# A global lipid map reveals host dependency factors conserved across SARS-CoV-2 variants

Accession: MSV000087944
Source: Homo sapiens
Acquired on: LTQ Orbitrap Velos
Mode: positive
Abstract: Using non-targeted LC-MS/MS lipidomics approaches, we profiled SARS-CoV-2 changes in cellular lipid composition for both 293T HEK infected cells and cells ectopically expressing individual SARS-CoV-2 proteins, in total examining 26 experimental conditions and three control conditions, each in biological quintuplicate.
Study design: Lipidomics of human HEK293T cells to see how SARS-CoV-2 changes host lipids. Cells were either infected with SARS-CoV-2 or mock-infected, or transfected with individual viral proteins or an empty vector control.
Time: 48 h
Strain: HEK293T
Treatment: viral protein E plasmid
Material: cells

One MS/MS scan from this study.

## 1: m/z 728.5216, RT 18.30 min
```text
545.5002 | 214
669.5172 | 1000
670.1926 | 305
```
Composition C38H76NNaO8P+; not identified further. This scan alone may not settle the call.
